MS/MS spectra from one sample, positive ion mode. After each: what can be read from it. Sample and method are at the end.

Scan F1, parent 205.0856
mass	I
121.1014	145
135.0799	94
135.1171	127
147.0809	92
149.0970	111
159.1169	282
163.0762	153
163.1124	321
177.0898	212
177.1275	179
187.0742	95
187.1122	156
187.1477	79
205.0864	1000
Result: Ion formula probably C12H13O3+. A better scan would help confirm this. Eluted at 22.9 min.

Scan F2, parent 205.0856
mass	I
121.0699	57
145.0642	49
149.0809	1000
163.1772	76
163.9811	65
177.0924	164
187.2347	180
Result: Composition C12H13O3+; not identified further. A better scan would help confirm this. Some main peaks are unassigned, so the spectrum may be mixed. Eluted at 23.2 min.

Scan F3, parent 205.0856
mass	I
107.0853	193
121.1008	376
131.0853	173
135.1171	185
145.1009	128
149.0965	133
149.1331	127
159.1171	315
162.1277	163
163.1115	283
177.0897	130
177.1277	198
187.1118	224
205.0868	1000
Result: Composition C12H13O3+; not identified further. A better scan would help confirm this. Eluted at 23.2 min.

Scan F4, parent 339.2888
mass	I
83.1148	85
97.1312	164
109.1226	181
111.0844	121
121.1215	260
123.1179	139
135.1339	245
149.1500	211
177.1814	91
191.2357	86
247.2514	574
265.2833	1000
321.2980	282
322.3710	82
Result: Ion formula probably C21H39O3+. A better scan would help confirm this. Some main peaks are unassigned, so the spectrum may be mixed. Eluted at 22.6 min.

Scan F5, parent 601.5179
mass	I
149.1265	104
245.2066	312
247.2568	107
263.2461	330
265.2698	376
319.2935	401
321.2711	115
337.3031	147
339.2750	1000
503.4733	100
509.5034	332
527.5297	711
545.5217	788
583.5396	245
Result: Ion formula probably C39H69O4+. A better scan would help confirm this. Some main peaks are unassigned, so the spectrum may be mixed. Eluted at 22.7 min.

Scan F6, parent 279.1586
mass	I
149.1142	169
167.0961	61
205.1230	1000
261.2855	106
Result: Ion formula probably C16H23O4+. Estimated probability 0.75. Eluted at 22.2 min.
Peaks:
205.1230 C13H17O2+ loss of C3H6O2

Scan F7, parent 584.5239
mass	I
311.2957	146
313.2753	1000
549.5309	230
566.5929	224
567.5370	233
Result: Composition C35H70NO5+; not identified further. A better scan would help confirm this. Estimated probability 0.96. Eluted at 22.5 min.
Peaks:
313.2753 C22H35N+•
311.2957 C20H39O2+

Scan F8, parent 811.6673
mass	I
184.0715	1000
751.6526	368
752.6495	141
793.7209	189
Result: Composition C47H92N2O6P+; not identified further. A better scan would help confirm this. Eluted at 22.7 min.

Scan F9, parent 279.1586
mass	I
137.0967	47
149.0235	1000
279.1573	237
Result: C16H23O4+; most likely C16H22O4 as [M+H]+. No structure assigned. Likely class: Benzene and substituted derivatives. Estimated probability 0.83. Eluted at 22.6 min.
Peaks:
279.1573 C16H23O4+ (precursor)
149.0235 C8H5O3+ loss of C8H18O
137.0967 C9H13O+ loss of C7H10O3
Candidates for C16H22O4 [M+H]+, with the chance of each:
32% Dibutyl phthalate, CCCCOC(=O)c1ccccc1C(=O)OCCCC
10% Diisobutyl phthalate, CC(C)COC(=O)c1ccccc1C(=O)OCC(C)C
5% Octyl hydrogen phthalate, CCCCCCCCOC(=O)c1ccccc1C(=O)O
3% Butyl isobutyl phthalate, CCCCOC(=O)c1ccccc1C(=O)OCC(C)C
50% not listed

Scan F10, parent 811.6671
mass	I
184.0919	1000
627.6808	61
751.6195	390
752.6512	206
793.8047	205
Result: Ion formula probably C47H92N2O6P+. A better scan would help confirm this. Some main peaks are unassigned, so the spectrum may be mixed. Eluted at 22.5 min.

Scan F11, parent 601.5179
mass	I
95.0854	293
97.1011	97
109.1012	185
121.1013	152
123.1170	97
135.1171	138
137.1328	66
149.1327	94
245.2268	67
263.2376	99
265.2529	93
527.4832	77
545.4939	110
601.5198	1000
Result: Ion formula probably C39H69O4+. Estimated probability 0.85. Eluted at 22.7 min.
Peaks:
601.5198 C39H69O4+ (precursor)
545.4939 C36H65O3+ loss of C3H4O
527.4832 C36H63O2+ loss of C3H6O2
265.2529 C18H33O+
263.2376 C18H31O+
245.2268 C18H29+
149.1327 C11H17+
137.1328 C10H17+
135.1171 C10H15+
123.1170 C9H15+
121.1013 C9H13+
109.1012 C8H13+
97.1011 C7H13+
95.0854 C7H11+

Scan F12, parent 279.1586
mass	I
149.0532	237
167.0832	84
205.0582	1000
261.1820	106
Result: Composition C16H23O4+; not identified further. A better scan would help confirm this. Some main peaks are unassigned, so the spectrum may be mixed. Eluted at 22.9 min.

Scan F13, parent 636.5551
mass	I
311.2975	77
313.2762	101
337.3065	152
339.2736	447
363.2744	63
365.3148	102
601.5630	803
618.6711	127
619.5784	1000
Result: Composition C39H74NO5+; not identified further. A better scan would help confirm this. Some main peaks are unassigned, so the spectrum may be mixed. Eluted at 22.8 min.

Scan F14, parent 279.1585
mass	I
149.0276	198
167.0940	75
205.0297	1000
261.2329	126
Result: Composition C16H23O4+; not identified further. A better scan would help confirm this. Some main peaks are unassigned, so the spectrum may be mixed. Eluted at 22.8 min.

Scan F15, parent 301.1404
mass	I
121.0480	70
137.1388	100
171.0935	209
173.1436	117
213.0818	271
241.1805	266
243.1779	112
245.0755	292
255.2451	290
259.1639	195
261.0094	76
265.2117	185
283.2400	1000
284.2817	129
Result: Ion formula probably C16H22NaO4+. Some main peaks are unassigned, so the spectrum may be mixed. Eluted at 23.0 min.

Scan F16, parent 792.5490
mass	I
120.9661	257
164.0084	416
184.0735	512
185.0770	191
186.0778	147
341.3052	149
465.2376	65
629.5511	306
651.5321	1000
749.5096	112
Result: Ion formula probably C43H80NNaO8P+. Estimated probability 0.82. Eluted at 22.3 min.
Peaks:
749.5096 C41H75NaO8P+ loss of C2H5N
651.5321 C41H72NaO4+ loss of C2H8NO4P
629.5511 C41H73O4+ loss of C2H7NNaO4P
465.2376 C23H39NaO6P+
341.3052 C21H41O3+
164.0084 C2H8NNaO4P+

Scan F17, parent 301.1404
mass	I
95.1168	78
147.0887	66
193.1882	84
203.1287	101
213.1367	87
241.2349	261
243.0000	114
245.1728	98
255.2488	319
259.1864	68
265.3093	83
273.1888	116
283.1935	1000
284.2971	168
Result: Ion formula probably C16H22NaO4+. Some main peaks are unassigned, so the spectrum may be mixed. Eluted at 22.6 min.

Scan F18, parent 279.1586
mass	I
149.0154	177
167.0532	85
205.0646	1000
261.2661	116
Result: Composition C16H23O4+; not identified further. A better scan would help confirm this. Some main peaks are unassigned, so the spectrum may be mixed. Eluted at 23.1 min.

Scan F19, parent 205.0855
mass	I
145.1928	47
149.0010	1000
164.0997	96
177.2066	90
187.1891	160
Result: Ion formula probably C12H13O3+. A better scan would help confirm this. Some main peaks are unassigned, so the spectrum may be mixed. Eluted at 22.7 min.

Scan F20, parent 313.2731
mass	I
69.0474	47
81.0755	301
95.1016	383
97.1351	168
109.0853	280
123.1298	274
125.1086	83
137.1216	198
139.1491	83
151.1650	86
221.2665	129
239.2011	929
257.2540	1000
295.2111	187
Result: Ion formula probably C19H37O3+. Some main peaks are unassigned, so the spectrum may be mixed. Eluted at 22.5 min.

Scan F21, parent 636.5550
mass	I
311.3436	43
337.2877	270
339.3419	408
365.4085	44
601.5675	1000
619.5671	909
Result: Ion formula probably C39H74NO5+. A better scan would help confirm this. Some main peaks are unassigned, so the spectrum may be mixed. Eluted at 22.7 min.

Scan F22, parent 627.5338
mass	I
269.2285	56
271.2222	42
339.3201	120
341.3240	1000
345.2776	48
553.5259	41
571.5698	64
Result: Ion formula probably C41H71O4+. Some main peaks are unassigned, so the spectrum may be mixed. Eluted at 23.0 min.

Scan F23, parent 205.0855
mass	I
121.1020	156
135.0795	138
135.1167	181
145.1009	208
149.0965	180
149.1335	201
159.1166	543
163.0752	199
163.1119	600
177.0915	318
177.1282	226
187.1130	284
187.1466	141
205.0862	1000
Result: Ion formula probably C12H13O3+. A better scan would help confirm this. Eluted at 22.7 min.

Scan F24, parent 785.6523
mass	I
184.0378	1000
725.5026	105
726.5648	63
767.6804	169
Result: C45H90N2O6P+; most likely C45H89N2O6P as [M+H]+. No structure assigned. Estimated probability 0.81. Eluted at 22.3 min.
Peaks:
184.0378 C4H11NO5P+

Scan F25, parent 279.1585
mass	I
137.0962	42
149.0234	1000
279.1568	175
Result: C16H23O4+; most likely C16H22O4 as [M+H]+. No structure assigned. Likely class: Benzene and substituted derivatives. A better scan would help confirm this. Estimated probability 0.90. Eluted at 22.4 min.
Peaks:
279.1568 C16H23O4+ (precursor)
149.0234 C8H5O3+ loss of C8H18O
137.0962 C9H13O+ loss of C7H10O3
Candidates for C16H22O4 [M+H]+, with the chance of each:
30% Dibutyl phthalate, CCCCOC(=O)c1ccccc1C(=O)OCCCC
6% Diisobutyl phthalate, CC(C)COC(=O)c1ccccc1C(=O)OCC(C)C
5% Octyl hydrogen phthalate, CCCCCCCCOC(=O)c1ccccc1C(=O)O
59% not listed

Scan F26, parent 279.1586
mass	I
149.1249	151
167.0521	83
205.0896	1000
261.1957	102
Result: Composition C16H23O4+; not identified further. A better scan would help confirm this. Some main peaks are unassigned, so the spectrum may be mixed. Eluted at 22.1 min.

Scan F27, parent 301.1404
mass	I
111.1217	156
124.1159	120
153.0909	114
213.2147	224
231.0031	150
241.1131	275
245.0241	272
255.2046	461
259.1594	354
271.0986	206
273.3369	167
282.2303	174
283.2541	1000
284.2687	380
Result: Ion formula probably C16H22NaO4+. This ion alone may not settle the call. Some main peaks are unassigned, so the spectrum may be mixed. Eluted at 22.8 min.

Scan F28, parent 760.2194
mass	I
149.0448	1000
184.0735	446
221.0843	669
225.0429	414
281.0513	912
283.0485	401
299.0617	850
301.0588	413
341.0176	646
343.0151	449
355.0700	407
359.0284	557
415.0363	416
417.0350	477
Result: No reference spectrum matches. No formula scored well. By mass alone: 149.0448 C5H9O5+. Eluted at 22.9 min.

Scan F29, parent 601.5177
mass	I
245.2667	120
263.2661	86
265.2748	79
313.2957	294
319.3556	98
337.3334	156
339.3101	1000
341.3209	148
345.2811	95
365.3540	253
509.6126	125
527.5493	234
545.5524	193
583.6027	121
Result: Ion formula probably C39H69O4+. A better scan would help confirm this. Some main peaks are unassigned, so the spectrum may be mixed. Eluted at 22.8 min.

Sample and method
Organism or sample type: Homo sapiens
Mass spectrometer: LTQ Orbitrap Velos
Preparation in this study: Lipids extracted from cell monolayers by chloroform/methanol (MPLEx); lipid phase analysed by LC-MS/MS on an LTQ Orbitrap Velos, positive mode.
Run details: method: lipidomics LC-MS/MS positive mode, LTQ Orbitrap Velos; treatment: Ebola virus infection; extract: chloroform/methanol lipid phase (MPLEx); material: hepatocarcinoma cell line cells; time: 8 h
Data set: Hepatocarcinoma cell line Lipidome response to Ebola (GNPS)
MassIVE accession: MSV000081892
